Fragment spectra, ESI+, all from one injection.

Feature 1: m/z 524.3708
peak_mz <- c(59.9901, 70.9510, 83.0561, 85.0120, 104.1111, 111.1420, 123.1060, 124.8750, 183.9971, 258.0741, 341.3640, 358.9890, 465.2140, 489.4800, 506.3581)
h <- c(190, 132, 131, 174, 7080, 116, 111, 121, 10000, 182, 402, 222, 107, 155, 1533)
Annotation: Composition C26H55NO7P+; not identified further. Some main peaks are unassigned, so the spectrum may be mixed. RT = 33.9 min

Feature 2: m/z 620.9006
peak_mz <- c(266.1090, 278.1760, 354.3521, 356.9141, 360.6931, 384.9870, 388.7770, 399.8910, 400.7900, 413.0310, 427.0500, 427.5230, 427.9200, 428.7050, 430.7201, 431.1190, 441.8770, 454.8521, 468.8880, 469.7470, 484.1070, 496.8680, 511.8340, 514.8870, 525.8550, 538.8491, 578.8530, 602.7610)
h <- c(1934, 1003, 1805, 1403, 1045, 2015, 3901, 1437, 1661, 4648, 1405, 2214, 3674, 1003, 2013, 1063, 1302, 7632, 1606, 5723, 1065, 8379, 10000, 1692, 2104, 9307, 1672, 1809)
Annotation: Reads as inorganic or metal-containing ion. RT = 33.9 min

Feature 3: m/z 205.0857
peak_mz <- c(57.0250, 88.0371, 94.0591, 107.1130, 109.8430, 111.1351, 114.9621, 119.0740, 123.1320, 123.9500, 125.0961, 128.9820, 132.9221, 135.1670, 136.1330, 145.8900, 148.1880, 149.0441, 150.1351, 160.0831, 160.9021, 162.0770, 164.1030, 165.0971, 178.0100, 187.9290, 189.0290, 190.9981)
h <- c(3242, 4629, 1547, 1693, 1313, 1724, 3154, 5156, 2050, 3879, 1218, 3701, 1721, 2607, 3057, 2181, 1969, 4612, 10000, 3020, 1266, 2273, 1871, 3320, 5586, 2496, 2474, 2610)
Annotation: Unassigned. RT = 33.9 min

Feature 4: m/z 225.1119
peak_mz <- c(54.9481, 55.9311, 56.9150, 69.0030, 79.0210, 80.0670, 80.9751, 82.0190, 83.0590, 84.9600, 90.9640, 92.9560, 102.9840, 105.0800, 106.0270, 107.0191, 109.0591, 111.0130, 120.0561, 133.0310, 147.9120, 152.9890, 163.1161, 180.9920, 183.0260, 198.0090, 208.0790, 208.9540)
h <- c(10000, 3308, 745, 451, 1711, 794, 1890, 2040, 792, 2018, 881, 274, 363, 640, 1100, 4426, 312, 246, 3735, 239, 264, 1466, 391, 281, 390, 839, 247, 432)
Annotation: Composition C12H17O4+; not identified further. This scan alone may not settle the call. Some main peaks are unassigned, so the spectrum may be mixed. RT = 33.9 min

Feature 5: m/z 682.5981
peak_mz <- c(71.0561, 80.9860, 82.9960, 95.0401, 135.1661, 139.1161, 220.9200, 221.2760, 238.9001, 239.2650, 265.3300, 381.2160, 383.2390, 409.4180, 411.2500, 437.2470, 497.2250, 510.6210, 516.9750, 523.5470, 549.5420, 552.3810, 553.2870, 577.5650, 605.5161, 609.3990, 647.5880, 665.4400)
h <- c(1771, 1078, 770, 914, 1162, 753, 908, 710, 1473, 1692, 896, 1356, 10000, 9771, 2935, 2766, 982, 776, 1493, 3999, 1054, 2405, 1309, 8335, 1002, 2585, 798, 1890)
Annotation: Ion formula probably C41H80NO6+. This scan alone may not settle the call. Some main peaks are unassigned, so the spectrum may be mixed. RT = 33.9 min

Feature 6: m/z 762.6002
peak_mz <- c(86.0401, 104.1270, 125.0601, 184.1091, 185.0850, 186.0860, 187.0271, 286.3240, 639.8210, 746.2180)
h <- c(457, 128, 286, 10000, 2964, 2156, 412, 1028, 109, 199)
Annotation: Ion formula probably C42H85NO8P+. RT = 33.9 min.
Fragment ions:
  184.1091: C6H19NO3P+

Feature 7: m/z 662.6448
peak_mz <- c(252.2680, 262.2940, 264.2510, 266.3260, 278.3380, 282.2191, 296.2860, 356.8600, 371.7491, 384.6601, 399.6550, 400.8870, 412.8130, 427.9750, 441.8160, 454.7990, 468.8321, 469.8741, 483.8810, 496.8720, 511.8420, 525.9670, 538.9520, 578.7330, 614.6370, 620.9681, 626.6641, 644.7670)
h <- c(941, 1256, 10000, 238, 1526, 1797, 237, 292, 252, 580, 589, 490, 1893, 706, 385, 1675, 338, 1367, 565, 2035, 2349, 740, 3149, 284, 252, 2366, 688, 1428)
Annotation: Composition C43H84NO3+; not identified further. This scan alone may not settle the call. Some main peaks are unassigned, so the spectrum may be mixed. RT = 33.9 min

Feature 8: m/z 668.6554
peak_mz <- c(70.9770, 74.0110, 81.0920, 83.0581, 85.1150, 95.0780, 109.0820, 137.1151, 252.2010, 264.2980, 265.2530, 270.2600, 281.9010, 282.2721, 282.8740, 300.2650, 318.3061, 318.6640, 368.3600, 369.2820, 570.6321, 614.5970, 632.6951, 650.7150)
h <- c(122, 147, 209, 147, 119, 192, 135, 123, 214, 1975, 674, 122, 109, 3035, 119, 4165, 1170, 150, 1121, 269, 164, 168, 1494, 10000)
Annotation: Ion formula probably C42H86NO4+. Some main peaks are unassigned, so the spectrum may be mixed. RT = 33.9 min

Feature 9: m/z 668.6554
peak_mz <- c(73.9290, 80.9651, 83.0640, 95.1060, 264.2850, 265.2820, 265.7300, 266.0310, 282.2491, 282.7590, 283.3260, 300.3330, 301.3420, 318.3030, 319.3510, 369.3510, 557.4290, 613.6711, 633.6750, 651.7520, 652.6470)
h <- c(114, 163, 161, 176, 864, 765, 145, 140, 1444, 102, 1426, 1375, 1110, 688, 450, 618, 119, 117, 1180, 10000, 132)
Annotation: Composition C42H86NO4+; not identified further. This scan alone may not settle the call. Some main peaks are unassigned, so the spectrum may be mixed. RT = 33.9 min

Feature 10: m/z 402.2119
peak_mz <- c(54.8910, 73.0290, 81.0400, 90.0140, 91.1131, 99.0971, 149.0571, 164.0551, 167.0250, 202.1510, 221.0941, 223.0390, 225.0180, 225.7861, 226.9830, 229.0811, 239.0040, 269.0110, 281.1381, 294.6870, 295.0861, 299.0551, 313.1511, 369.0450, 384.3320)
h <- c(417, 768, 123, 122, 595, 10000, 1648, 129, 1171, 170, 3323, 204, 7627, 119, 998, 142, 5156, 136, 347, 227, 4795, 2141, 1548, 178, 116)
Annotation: Reads as siloxane background ion. This scan alone may not settle the call. RT = 33.9 min

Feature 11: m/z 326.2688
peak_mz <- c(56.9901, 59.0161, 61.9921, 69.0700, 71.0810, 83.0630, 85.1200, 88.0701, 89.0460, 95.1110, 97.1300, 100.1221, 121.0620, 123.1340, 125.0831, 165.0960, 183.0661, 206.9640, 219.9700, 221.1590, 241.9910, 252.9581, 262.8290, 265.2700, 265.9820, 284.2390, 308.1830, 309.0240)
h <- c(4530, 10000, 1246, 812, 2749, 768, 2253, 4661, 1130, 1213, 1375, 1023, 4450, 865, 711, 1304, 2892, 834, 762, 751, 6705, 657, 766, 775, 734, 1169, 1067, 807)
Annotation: Ion formula probably C19H36NO3+. Some main peaks are unassigned, so the spectrum may be mixed. RT = 33.9 min

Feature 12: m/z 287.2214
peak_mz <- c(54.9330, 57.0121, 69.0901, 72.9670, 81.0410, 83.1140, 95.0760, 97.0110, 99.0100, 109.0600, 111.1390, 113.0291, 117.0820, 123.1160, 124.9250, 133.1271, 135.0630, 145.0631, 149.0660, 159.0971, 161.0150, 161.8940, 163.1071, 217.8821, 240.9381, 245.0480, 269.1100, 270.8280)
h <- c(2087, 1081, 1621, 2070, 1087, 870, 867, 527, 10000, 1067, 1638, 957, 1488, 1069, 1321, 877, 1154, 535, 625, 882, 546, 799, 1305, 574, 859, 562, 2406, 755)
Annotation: No annotation. RT = 33.9 min

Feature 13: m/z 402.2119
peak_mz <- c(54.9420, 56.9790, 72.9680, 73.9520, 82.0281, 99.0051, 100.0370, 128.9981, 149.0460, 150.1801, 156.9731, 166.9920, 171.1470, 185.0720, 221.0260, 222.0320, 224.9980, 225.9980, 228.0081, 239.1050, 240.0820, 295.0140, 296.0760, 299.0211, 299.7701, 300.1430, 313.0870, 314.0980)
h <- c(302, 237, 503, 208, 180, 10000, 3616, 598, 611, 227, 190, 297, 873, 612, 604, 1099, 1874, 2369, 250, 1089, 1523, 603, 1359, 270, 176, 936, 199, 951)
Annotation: Reads as siloxane background ion. This scan alone may not settle the call. RT = 33.9 min

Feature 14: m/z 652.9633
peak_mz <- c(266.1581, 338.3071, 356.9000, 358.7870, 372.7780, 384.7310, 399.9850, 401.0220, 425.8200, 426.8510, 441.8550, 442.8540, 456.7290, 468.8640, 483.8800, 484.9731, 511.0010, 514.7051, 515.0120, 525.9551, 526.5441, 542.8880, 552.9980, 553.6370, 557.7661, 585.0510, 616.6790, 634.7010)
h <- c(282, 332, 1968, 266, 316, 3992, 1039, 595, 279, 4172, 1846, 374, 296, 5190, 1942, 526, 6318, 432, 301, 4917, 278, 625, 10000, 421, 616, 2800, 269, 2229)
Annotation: Reads as inorganic or metal-containing ion. RT = 33.9 min

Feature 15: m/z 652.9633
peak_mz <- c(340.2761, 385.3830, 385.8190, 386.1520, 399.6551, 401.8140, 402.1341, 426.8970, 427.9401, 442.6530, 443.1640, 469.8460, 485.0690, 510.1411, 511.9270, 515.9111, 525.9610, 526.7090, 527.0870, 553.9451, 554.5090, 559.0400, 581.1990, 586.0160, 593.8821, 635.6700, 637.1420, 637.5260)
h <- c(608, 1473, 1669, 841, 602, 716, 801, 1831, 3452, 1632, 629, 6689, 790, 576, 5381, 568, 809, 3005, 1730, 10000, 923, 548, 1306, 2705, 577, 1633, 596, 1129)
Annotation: Reads as inorganic or metal-containing ion. RT = 33.9 min

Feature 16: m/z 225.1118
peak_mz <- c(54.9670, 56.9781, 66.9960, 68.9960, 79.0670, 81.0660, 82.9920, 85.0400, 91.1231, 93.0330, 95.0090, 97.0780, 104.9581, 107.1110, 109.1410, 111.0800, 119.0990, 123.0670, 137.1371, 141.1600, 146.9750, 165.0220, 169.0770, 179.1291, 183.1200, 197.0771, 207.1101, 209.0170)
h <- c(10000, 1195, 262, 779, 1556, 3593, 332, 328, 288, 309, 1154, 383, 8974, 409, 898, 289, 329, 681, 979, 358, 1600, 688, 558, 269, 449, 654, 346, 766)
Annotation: Composition C12H17O4+; not identified further. This scan alone may not settle the call. RT = 33.9 min

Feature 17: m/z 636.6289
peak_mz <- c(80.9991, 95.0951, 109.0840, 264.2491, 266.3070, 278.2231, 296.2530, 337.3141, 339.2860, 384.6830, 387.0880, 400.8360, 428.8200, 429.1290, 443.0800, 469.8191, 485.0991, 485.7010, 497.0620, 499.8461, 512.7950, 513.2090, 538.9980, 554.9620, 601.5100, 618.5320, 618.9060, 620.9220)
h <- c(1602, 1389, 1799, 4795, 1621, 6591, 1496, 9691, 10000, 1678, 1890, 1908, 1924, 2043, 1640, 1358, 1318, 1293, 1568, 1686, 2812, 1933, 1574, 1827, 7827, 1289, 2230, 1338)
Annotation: Ion formula probably C41H82NO3+. Some main peaks are unassigned, so the spectrum may be mixed. RT = 33.9 min

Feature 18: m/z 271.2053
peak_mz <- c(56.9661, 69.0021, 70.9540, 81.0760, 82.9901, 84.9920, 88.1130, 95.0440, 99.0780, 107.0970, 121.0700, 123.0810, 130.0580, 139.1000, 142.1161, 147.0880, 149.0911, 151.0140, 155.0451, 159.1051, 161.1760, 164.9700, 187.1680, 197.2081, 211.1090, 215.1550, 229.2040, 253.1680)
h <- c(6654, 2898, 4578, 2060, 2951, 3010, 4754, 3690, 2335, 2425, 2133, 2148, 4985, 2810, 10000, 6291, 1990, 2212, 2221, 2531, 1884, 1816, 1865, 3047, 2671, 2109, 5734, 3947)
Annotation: No confident match or formula. RT = 33.9 min

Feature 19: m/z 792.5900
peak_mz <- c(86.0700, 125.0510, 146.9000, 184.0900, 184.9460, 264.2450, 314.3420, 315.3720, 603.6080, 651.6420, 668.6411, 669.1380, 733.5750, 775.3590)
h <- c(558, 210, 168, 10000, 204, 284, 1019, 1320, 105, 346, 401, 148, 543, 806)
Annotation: Ion formula probably C46H83NO7P+. RT = 33.9 min

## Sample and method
Source: Homo sapiens
Mass spectrometer: Orbitrap Eclipse
Study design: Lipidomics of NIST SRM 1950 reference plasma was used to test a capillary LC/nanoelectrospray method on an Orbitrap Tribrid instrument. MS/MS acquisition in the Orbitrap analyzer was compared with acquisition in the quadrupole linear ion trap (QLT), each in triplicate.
Method: MS/MS in quadrupole linear ion trap
Material: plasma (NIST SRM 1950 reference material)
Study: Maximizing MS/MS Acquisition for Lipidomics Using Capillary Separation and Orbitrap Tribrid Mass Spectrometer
Keywords: lipidomics, nanoLC, tribrid instrument
